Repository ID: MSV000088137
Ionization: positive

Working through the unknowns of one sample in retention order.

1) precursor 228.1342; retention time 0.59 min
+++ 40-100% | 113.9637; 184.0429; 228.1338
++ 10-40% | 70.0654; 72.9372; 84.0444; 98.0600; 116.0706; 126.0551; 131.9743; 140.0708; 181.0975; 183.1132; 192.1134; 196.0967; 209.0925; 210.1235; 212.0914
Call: Best ion formula, uncertain: C10H18N3O3+. A better scan would help confirm this. Confidence 0.89.
Structure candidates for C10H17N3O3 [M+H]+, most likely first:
  0.14 CC(O)CNC(Cc1cncn1C)C(=O)O
  0.06 CC(CO)NC(Cc1cncn1C)C(=O)O
  0.80 something else
Annotated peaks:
  70.0654 C4H8N+
  84.0444 C4H6NO+
  98.0600 C5H8NO+
  116.0706 C5H10NO2+
  126.0551 C6H8NO2+
  140.0708 C7H10NO2+ (loss of C3H8N2O)
  181.0975 C9H13N2O2+ (loss of CH5NO)
  183.1132 C9H15N2O2+ (loss of CH3NO)
  192.1134 C10H14N3O+ (loss of 2 H2O)
  210.1235 C10H16N3O2+ (loss of H2O)
  228.1338 C10H18N3O3+ precursor

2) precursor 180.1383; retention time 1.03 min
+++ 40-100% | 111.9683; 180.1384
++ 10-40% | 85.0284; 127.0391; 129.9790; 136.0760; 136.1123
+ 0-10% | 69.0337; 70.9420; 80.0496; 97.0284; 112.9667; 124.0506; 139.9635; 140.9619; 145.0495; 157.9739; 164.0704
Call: Small ions: 136.1123 C9H14N+, 136.0760 C8H10NO+, 80.0496 C5H6N+, 69.0337 C4H5O+. No formula scored well. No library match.

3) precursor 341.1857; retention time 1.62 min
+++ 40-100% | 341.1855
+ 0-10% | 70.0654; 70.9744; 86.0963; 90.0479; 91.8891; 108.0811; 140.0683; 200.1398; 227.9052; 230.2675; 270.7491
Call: Best ion formula, uncertain: C20H25N2O3+.

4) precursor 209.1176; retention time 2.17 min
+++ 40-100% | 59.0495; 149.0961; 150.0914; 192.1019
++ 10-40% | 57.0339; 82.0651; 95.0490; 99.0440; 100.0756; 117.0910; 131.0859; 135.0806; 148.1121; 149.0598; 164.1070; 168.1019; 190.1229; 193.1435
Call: Best ion formula, uncertain: C12H17O3+. Confidence 0.80.
Annotated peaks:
  57.0339 C3H5O+
  59.0495 C3H7O+
  95.0490 C6H7O+
  99.0440 C5H7O2+
  117.0910 C6H13O2+ (loss of C6H4O)
  131.0859 C10H11+ (loss of C2H6O3)
  135.0806 C9H11O+ (loss of C3H6O2)
  149.0598 C9H9O2+ (loss of C3H8O)
  149.0961 C10H13O+ (loss of C2H4O2)

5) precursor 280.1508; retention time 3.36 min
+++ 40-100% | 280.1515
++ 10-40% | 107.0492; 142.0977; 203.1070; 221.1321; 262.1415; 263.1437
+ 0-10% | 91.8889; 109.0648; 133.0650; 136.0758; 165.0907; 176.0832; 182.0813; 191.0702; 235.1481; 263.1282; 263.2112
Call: Best ion formula, uncertain: C13H23NNaO4+. Another ion of the same compound would help confirm this. Confidence 0.61.
Annotated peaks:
  107.0492 C7H7O+
  109.0648 C7H9O+
  133.0650 C9H9O+
  136.0758 C8H10NO+
  165.0907 C10H13O2+
  176.0832 C11H12O2+•
  182.0813 C9H12NO3+ (loss of C4H11NaO)
  203.1070 C13H15O2+ (loss of H8NNaO2)
  262.1415 C13H21NNaO3+ (loss of H2O)
  280.1515 C13H23NNaO4+ precursor

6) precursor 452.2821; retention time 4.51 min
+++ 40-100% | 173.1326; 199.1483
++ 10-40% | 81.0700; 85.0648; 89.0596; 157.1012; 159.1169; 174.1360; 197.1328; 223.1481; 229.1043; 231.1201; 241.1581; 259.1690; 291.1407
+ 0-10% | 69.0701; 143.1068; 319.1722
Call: Candidate ion formulas, none certain: C25H42NO4S+ (89% of fragment height). Under C25H42NO4S+: fragment formulas: 319.1722 C19H27O2S+, 291.1407 C17H23O2S+, 259.1690 C17H23O2+, 241.1581 C17H21O+, 231.1201 C15H19S+, 229.1043 C15H17S+, 223.1481 C17H19+, 199.1483 C15H19+, 197.1328 C15H17+, 173.1326 C13H17+, 159.1169 C12H15+, 157.1012 C12H13+, 143.1068 C8H15O2+, 85.0648 C5H9O+, 81.0700 C6H9+, 69.0701 C5H9+. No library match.
